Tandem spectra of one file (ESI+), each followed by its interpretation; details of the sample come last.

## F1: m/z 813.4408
188.0703 (36, C11H10NO2+), 304.8605 (34), 311.1377 (110, C16H20N2NaO3+), 320.1834 (38, C16H27NNaO4+), 397.1735 (130), 464.2537 (57), 467.2523 (72, C25H36N2NaO5+), 495.2524 (58), 510.2611 (56), 553.2845 (43, C24H42N4NaO9+), 561.6714 (37), 657.3278 (81), 755.3917 (41), 813.4413 (999, C44H62N4NaO9+ precursor)
Interpretation: C44H62N4NaO9+; most likely C44H62N4O9 as [M+Na]+. No structure assigned. This ion alone may not settle the call. Eluted at 5.9 min.

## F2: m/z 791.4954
86.0966 (159, C5H12N+), 105.0700 (71, C8H9+), 120.0810 (999, C8H10N+), 188.1435 (564, C13H18N+), 220.0966 (55, C12H14NO3+), 234.1491 (58, C14H20NO2+), 284.2599 (115), 288.1600 (91, C17H22NO3+), 305.1864 (264, C17H25N2O3+), 373.2498 (157, C22H33N2O3+), 401.2437 (105, C23H33N2O4+), 431.3277 (224, C26H43N2O3+), 499.3943 (56, C36H51O+), 763.5045 (219)
Interpretation: Best ion formula, uncertain: C45H67N4O8+. Eluted at 8.4 min.

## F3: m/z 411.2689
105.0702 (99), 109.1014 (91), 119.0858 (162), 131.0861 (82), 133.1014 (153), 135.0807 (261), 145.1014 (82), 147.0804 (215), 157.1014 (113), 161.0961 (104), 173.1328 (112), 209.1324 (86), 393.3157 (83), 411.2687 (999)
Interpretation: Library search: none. Ranked ion formulas (unconfirmed): C30H35O+ 0.51. Assuming C30H35O+: assigned ions: 209.1324 C16H17+, 173.1328 C13H17+, 161.0961 C11H13O+, 157.1014 C12H13+, 147.0804 C10H11O+, 145.1014 C11H13+, 135.0807 C9H11O+, 133.1014 C10H13+, 131.0861 C10H11+, 119.0858 C9H11+, 109.1014 C8H13+, 105.0702 C8H9+. Eluted at 7.0 min.

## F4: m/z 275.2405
85.1013 (156, C6H13+), 141.0987 (12), 164.0195 (12), 275.2407 (999, C16H35OS+ precursor)
Interpretation: Best ion formula, uncertain: C16H35OS+. Eluted at 6.8 min.

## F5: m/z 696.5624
75.0444 (180, C3H7O2+), 79.0544 (189, C6H7+), 83.0858 (785, C6H11+), 85.0650 (634, C5H9O+), 101.0600 (100, C5H9O2+), 105.0702 (104, C8H9+), 111.0805 (234, C7H11O+), 115.1119 (999, C7H15O+), 123.0806 (114, C8H11O+), 131.0854 (156, C10H11+), 137.0962 (298, C9H13O+), 163.1120 (167, C11H15O+), 288.9234 (96), 423.3284 (132)
Interpretation: C37H78NO10+; most likely C37H74O10 as [M+NH4]+. No structure assigned. Eluted at 6.6 min.
Chance of each structure for C37H74O10 [M+NH4]+: 0.35 4,6,8,10,12,14,16,18,20,22-decamethoxyheptacos-1-ene, C=CCC(CC(CC(CC(CC(CC(CC(CC(CC(CC(CCCCC)OC)OC)OC)OC)OC)OC)OC)OC)OC)OC; 0.65 not listed

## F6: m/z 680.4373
79.0545 (238, C6H7+), 99.0442 (999, C5H7O2+), 107.0492 (620, C7H7O+), 111.0805 (700, C7H11O+), 135.0444 (336, C8H7O2+), 153.0547 (476, C8H9O3+), 167.0703 (523, C9H11O3+), 178.1228 (331, C11H16NO+), 185.0808 (333, C9H13O4+), 220.1336 (727, C13H18NO2+), 378.2809 (260), 396.2901 (798, C26H38NO2+), 414.3009 (764, C26H40NO3+), 630.4014 (518, C36H56NO8+ loss of CH6O2)
Interpretation: Best ion formula, uncertain: C37H62NO10+. Eluted at 5.9 min.

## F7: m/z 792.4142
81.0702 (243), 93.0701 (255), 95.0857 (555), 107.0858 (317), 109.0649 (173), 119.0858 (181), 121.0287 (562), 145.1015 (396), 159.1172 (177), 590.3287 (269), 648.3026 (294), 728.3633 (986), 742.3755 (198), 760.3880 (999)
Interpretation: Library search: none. No confident formula. Neutral losses: CH4O to 760.3880. Fragments with one fitting formula: 159.1172 C12H15+, 145.1015 C11H13+, 119.0858 C9H11+, 109.0649 C7H9O+, 107.0858 C8H11+, 95.0857 C7H11+, 93.0701 C7H9+, 81.0702 C6H9+. Eluted at 7.0 min.

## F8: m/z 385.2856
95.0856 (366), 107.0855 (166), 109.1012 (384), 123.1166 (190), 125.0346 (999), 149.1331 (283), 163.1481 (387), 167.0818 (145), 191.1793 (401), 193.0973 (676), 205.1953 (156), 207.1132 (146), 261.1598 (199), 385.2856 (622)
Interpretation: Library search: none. Ranked ion formulas (unconfirmed): C24H37N2O2+ 0.78. Assuming C24H37N2O2+: fragment formulas: 261.1598 C15H21N2O2+, 207.1132 C11H15N2O2+, 205.1953 C15H25+, 193.0973 C10H13N2O2+, 191.1793 C14H23+, 167.0818 C8H11N2O2+, 163.1481 C12H19+, 149.1331 C11H17+, 125.0346 C5H5N2O2+, 123.1166 C9H15+, 109.1012 C8H13+, 107.0855 C8H11+, 95.0856 C7H11+. Eluted at 6.3 min.

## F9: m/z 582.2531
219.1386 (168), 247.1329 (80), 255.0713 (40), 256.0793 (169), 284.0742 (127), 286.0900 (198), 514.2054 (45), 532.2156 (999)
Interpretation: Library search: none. Ranked ion formulas (unconfirmed): C26H41NNaO12+ 0.15; C21H45NO15P+ 0.12. Eluted at 5.9 min.

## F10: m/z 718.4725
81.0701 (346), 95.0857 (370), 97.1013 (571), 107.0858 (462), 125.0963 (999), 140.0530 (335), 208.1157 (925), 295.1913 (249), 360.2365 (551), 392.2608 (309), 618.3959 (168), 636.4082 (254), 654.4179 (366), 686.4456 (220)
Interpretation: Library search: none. No confident formula. Neutral losses: CH4O to 686.4456. Fragments with one fitting formula: 125.0963 C8H13O+, 107.0858 C8H11+, 97.1013 C7H13+, 95.0857 C7H11+, 81.0701 C6H9+. Eluted at 7.3 min.

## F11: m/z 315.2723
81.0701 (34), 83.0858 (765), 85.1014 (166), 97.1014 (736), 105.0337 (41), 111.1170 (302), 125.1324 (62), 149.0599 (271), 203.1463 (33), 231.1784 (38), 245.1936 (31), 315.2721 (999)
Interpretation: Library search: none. Ranked ion formulas (unconfirmed): C19H39OS+ 0.58. Top candidate: [M+H]+ of C19H38OS. Assuming C19H39OS+: main product ions: 245.1936 C14H29OS+, 231.1784 C13H27OS+, 203.1463 C11H23OS+, 125.1324 C9H17+, 111.1170 C8H15+, 97.1014 C7H13+, 85.1014 C6H13+, 83.0858 C6H11+, 81.0701 C6H9+. Eluted at 7.7 min.

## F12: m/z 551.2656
402.1820 (68, C24H24N3O3+), 434.2452 (57), 461.1989 (100), 463.2507 (107, C30H31N4O+ loss of C3H4O3), 477.2620 (57), 490.2376 (188), 491.2443 (251, C31H31N4O2+ loss of C2H4O2), 505.2612 (466, C32H33N4O2+ loss of CH2O2), 507.2753 (184, C32H35N4O2+ loss of CO2), 508.2469 (376, C31H32N4O3+•), 509.2551 (184, C31H33N4O3+ loss of C2H2O), 523.2708 (169, C32H35N4O3+ loss of CO), 533.2550 (999, C33H33N4O3+ loss of H2O), 551.2656 (920, C33H35N4O4+ precursor)
Interpretation: C33H35N4O4+; most likely C33H34N4O4 as [M+H]+. No structure assigned. Eluted at 6.2 min.

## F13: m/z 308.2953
81.0702 (901, C6H9+), 83.0858 (564, C6H11+), 93.0702 (238, C7H9+), 95.0857 (999, C7H11+), 97.1013 (547, C7H13+), 109.1014 (686, C8H13+), 111.1170 (228, C8H15+), 121.1013 (398, C9H13+), 123.1170 (414, C9H15+), 133.1012 (324, C10H13+), 135.1171 (295, C10H15+), 273.2583 (582, C20H33+ loss of H2O + NH3), 291.2686 (960, C20H35O+ loss of NH3), 308.2952 (559, C20H38NO+ precursor)
Interpretation: C20H38NO+; most likely C20H37NO as [M+H]+. No structure assigned. Eluted at 7.1 min.

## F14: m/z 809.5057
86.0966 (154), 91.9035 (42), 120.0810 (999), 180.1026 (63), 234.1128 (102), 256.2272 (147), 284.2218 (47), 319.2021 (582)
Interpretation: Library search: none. No confident formula. Fragments with one fitting formula: 120.0810 C8H10N+, 86.0966 C5H12N+. Possible markers: 120.0810 (phenylalanine immonium), 86.0966 (leucine or isoleucine immonium). Eluted at 6.9 min.

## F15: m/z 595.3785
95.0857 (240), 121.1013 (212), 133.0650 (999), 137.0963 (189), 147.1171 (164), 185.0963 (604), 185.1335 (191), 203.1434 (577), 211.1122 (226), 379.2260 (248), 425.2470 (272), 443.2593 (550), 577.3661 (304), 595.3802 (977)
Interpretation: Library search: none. Ranked ion formulas (unconfirmed): C32H55N2O6S+ 0.28. Fragments with one fitting formula: 147.1171 C11H15+, 137.0963 C9H13O+, 121.1013 C9H13+, 95.0857 C7H11+. Eluted at 6.0 min.

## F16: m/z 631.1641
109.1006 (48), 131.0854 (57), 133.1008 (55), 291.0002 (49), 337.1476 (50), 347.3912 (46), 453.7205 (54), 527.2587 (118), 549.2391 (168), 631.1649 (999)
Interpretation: Best ion formula, uncertain: C28H32NaO15+. Eluted at 5.9 min.

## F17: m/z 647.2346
93.0700 (48, C7H9+), 95.0856 (68, C7H11+), 97.0649 (999, C6H9O+), 107.0857 (64, C8H11+), 133.1011 (55, C10H13+), 161.1329 (50, C12H17+), 226.0691 (67), 339.1539 (51), 367.0291 (105, C15H11O11+), 434.2149 (55), 452.2281 (96), 547.2990 (55), 565.3115 (63), 629.2249 (166, C32H37O13+ loss of H2O)
Interpretation: Best ion formula, uncertain: C32H39O14+. Eluted at 6.5 min.

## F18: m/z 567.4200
93.0701 (441, C7H9+), 105.0701 (348, C8H9+), 107.0856 (494, C8H11+), 109.1012 (227, C8H13+), 119.0857 (680, C9H11+), 121.1013 (999, C9H13+), 131.0857 (254, C10H11+), 133.1013 (339, C10H13+), 135.1169 (618, C10H15+), 145.1014 (517, C11H13+), 147.0806 (418, C10H11O+), 157.1014 (315, C12H13+), 171.1170 (210, C13H15+), 173.1326 (279, C13H17+)
Interpretation: C40H55O2+; most likely C40H54O2 as [M+H]+. No structure assigned. Eluted at 7.5 min.

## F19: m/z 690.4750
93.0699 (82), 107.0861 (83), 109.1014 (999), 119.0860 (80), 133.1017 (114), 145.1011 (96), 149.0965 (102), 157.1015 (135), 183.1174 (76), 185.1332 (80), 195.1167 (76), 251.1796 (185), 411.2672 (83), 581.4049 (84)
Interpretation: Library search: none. No confident formula. Fragments with one fitting formula: 157.1015 C12H13+, 149.0965 C10H13O+, 145.1011 C11H13+, 133.1017 C10H13+, 119.0860 C9H11+, 109.1014 C8H13+, 107.0861 C8H11+, 93.0699 C7H9+. Eluted at 7.1 min.

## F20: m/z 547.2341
386.4600 (37), 486.2044 (48), 501.2299 (132, C32H29N4O2+ loss of CH2O2), 514.2021 (62), 529.2239 (804, C33H29N4O3+ loss of H2O), 547.2344 (999, C33H31N4O4+ precursor)
Interpretation: C33H31N4O4+; most likely C33H30N4O4 as [M+H]+. No structure assigned. Eluted at 6.6 min.
Chance of each structure for C33H30N4O4 [M+H]+: 0.11 C=CC1=C(C)c2cc3[nH]c(cc4nc5c6c7[nH]c(cc1n2)c(C)c7C(=O)OC6(O)C(=O)CCC5C4C)c(C)c3C=C (in silico); 0.89 not listed

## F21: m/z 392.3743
75.0444 (999, C3H7O2+), 83.0858 (343, C6H11+), 85.1014 (135, C6H13+), 93.0546 (133, C3H9O3+), 97.1014 (578, C7H13+), 111.1171 (346, C8H15+), 125.1330 (160, C9H17+), 139.1486 (60, C10H19+), 149.0238 (287), 150.0268 (117), 152.9559 (45), 201.9544 (43), 343.3225 (120)
Interpretation: Best ion formula, uncertain: C22H50NO4+. This ion alone may not settle the call. Eluted at 7.8 min.

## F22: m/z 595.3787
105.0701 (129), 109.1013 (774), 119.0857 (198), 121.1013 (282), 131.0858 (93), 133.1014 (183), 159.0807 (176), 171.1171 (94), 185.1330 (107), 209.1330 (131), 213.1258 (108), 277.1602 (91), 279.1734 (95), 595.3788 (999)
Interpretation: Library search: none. No confident formula. Fragments with one fitting formula: 171.1171 C13H15+, 133.1014 C10H13+, 131.0858 C10H11+, 121.1013 C9H13+, 119.0857 C9H11+, 109.1013 C8H13+, 105.0701 C8H9+. Eluted at 7.5 min.

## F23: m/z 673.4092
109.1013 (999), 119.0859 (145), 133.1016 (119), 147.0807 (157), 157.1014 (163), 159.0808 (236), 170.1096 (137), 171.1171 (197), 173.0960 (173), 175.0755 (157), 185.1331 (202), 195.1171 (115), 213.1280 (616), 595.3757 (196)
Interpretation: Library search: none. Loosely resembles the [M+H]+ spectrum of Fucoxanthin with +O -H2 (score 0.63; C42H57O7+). Ranked ion formulas (unconfirmed): C42H57O7+ 0.63. Top candidate: [M+H]+ of C42H56O7. Assuming C42H57O7+: fragment formulas: 213.1280 C15H17O+, 195.1171 C15H15+, 185.1331 C14H17+, 175.0755 C11H11O2+, 173.0960 C12H13O+, 171.1171 C13H15+, 159.0808 C11H11O+, 157.1014 C12H13+, 147.0807 C10H11O+, 133.1016 C10H13+, 119.0859 C9H11+, 109.1013 C8H13+. Eluted at 6.9 min.

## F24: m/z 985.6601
86.0968 (109, C5H12N+), 88.0760 (105, C4H10NO+), 100.1122 (999, C6H14N+), 155.0823 (59, C7H11N2O2+), 326.2696 (84, C19H36NO3+), 349.2135 (80), 411.3594 (127, C24H47N2O3+), 420.2509 (92), 439.3523 (116), 510.3919 (59), 593.4301 (58), 643.4615 (84, C28H63N6O10+), 858.5864 (66, C48H80N3O10+), 886.5889 (86, C48H80N5O10+ loss of C5H9NO)
Interpretation: [M+H]+ of C53H88N6O11; a weak lead is CCCCCCCCCCC1OC(=O)C(CC(C)C)N(C)C(=O)C(C(C)C)NC(=O)C(Cc2ccccc2)NC(=O)C(C(C)CC)OC(=O)C(C(C)OC)NC(=O)C(C)NC(=O)C(CC(C)C)NC1=O or something close to it. Class: Peptidomimetics. Eluted at 8.4 min.
Chance of each structure for C53H88N6O11 [M+H]+: 0.15 CCCCCCCCCCC1OC(=O)C(CC(C)C)N(C)C(=O)C(C(C)C)NC(=O)C(Cc2ccccc2)NC(=O)C(C(C)CC)OC(=O)C(C(C)OC)NC(=O)C(C)NC(=O)C(CC(C)C)NC1=O; 0.85 not listed

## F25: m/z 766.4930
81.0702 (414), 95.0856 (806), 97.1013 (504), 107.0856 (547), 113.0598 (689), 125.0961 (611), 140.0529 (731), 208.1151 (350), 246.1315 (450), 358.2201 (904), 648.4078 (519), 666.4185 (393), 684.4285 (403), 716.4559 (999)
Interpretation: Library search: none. No confident formula. Fragments with one fitting formula: 125.0961 C8H13O+, 113.0598 C6H9O2+, 107.0856 C8H11+, 97.1013 C7H13+, 95.0856 C7H11+, 81.0702 C6H9+. Eluted at 6.7 min.

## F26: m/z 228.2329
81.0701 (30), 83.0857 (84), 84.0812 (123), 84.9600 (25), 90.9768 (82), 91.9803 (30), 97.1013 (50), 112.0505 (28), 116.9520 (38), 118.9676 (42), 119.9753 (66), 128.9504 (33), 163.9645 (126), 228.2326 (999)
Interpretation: Best ion formula, uncertain: C14H30NO+. A better scan would help confirm this. Eluted at 6.9 min.

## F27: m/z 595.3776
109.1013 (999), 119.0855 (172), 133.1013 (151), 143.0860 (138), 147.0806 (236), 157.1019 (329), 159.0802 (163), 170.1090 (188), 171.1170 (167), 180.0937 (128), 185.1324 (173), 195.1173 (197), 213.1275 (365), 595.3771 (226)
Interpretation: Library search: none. Ranked ion formulas (unconfirmed): C40H51O4+ 0.27. Fragments with one fitting formula: 171.1170 C13H15+, 159.0802 C11H11O+, 157.1019 C12H13+, 143.0860 C11H11+, 133.1013 C10H13+, 119.0855 C9H11+, 109.1013 C8H13+. Eluted at 6.9 min.

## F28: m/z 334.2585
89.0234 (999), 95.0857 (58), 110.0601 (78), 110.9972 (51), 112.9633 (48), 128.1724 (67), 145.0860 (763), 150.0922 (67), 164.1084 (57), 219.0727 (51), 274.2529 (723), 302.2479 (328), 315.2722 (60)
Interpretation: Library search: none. No confident formula. Fragments with one fitting formula: 145.0860 C7H13O3+, 110.0601 C6H8NO+, 95.0857 C7H11+, 89.0234 C3H5O3+. Eluted at 6.0 min.

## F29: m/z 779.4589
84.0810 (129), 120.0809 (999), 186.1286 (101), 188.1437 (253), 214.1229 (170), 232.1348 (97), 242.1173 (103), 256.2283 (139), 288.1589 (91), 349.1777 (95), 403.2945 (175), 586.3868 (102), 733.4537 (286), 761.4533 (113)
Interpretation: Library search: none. No confident formula. Neutral losses: CH2O2 to 733.4537. Fragments with one fitting formula: 120.0809 C8H10N+, 84.0810 C5H10N+. Possible markers: 120.0809 (phenylalanine immonium). Eluted at 6.8 min.

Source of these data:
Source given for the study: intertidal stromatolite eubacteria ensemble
Mass spectrometer: Q Exactive
Preparation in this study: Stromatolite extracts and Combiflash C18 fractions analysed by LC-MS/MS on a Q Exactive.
Setting: intertidal pool
Title: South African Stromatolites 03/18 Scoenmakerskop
